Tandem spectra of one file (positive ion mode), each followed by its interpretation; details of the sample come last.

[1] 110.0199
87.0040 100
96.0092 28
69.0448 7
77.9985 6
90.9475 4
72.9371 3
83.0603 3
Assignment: Likely magnesium adduct ion: MgC2H4N3O+. Retention 14.4 min.

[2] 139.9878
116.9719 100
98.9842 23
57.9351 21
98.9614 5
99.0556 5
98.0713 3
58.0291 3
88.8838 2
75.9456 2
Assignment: Likely inorganic or metal-containing ion. Retention 14.4 min.

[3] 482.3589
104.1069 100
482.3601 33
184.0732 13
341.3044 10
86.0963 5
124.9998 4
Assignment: Likely the lipid LPC O-16:0 (C24H52NO6P, [M+H]+). Retention 14.4 min.
Peaks: m/z 482.3601 precursor; m/z 341.3044 C21H41O3+ (C3H12NO3P lost); m/z 184.0732 C5H15NO4P+; m/z 104.1069 C5H14NO+; m/z 86.0963 C5H12N+

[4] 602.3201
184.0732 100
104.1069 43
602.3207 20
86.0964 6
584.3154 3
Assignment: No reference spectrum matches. Ranked ion formulas (unconfirmed): C33H45N3NaO6+ (84% of fragment height). Fragments with one fitting formula: 104.1069 C5H14NO+, 86.0964 C5H12N+. Retention 14.5 min.

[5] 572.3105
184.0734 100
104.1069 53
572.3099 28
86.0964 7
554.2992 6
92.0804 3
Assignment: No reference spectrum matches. Ranked ion formulas (unconfirmed): C34H42N3O5+ (85% of fragment height). Fragments with one fitting formula: 104.1069 C5H14NO+, 86.0964 C5H12N+. Retention 14.5 min.

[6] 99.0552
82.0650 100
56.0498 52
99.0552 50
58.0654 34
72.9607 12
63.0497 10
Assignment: Ion formula probably C4H7N2O+. Retention 14.5 min.

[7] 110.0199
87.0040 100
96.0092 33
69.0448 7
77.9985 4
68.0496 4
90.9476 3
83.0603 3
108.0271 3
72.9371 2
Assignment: Likely magnesium adduct ion: MgC2H4N3O+. A better scan would help confirm this. Retention 14.6 min.

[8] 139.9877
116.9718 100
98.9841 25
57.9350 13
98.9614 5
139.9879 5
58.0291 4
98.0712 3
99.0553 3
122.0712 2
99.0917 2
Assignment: Likely inorganic or metal-containing ion. Retention 14.6 min.

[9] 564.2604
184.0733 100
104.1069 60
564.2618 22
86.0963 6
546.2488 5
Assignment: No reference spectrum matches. Ranked ion formulas (unconfirmed): C32H38NO8+ (91% of fragment height). Fragments with one fitting formula: 104.1069 C5H14NO+, 86.0963 C5H12N+. Retention 14.6 min.

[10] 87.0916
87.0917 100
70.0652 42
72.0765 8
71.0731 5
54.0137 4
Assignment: Ion C4H11N2+, likely [M+H]+ of C4H10N2; structure open. Retention 14.6 min.
Chance of each structure for C4H10N2 [M+H]+: Piperazine, C1CNCCN1 17%; 1-Aminopyrrolidine, NN1CCCC1 12%; not listed 71%
Peaks: m/z 87.0917 precursor; m/z 70.0652 C4H8N+ (NH3 lost)

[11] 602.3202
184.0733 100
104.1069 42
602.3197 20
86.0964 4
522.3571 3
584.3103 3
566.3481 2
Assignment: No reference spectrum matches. Ranked ion formulas (unconfirmed): C26H54NO10P2+ (79% of fragment height); C35H44N3O6+ (70% of fragment height). The first would be C26H53NO10P2 as [M+H]+. Assuming C26H54NO10P2+: assigned ions: 184.0733 C5H15NO4P+, 104.1069 C5H14NO+. Retention 14.7 min.

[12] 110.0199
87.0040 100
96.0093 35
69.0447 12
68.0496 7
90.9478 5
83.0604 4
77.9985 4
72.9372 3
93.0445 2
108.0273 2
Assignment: Likely magnesium adduct ion: MgC2H4N3O+. A better scan would help confirm this. Retention 14.7 min.

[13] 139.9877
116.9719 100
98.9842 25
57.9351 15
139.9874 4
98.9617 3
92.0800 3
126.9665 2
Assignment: Likely inorganic or metal-containing ion. Retention 14.7 min.

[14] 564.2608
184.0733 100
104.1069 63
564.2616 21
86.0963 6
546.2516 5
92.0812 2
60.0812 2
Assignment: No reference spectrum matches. No confident formula. Fragments with one fitting formula: 104.1069 C5H14NO+, 86.0963 C5H12N+. Retention 14.7 min.

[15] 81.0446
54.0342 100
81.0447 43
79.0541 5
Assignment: Ion formula C4H5N2+; adduct and structure open. A better scan would help confirm this. Retention 14.8 min.
Chance of each structure for C4H4N2 [M+H]+: Pyrimidine, c1cncnc1 14%; Pyrazine, c1cnccn1 11%; Pyridazine, c1ccnnc1 3%; not listed 72%
Peaks: m/z 81.0447 precursor; m/z 54.0342 C3H4N+ (HCN lost)

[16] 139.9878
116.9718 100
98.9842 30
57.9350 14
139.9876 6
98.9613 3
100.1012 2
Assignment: Likely inorganic or metal-containing ion. Retention 14.8 min.

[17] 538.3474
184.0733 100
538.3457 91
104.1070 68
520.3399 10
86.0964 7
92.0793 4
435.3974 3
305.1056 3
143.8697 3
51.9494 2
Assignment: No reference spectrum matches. No confident formula. Fragments with one fitting formula: 104.1070 C5H14NO+, 86.0964 C5H12N+. Retention 14.8 min.

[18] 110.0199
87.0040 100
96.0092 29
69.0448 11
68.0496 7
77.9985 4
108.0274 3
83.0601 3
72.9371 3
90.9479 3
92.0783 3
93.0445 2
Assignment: Likely magnesium adduct ion: MgC2H4N3O+. A better scan would help confirm this. Retention 14.9 min.

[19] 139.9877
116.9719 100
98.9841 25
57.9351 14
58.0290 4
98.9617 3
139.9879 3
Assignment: Likely inorganic or metal-containing ion. Retention 14.9 min.

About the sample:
Organism or sample type: Homo sapiens
This injection: method: LC-MS/MS positive, data-dependent MS2 setting IE1; material: serum (reference material SRM 971)
Title: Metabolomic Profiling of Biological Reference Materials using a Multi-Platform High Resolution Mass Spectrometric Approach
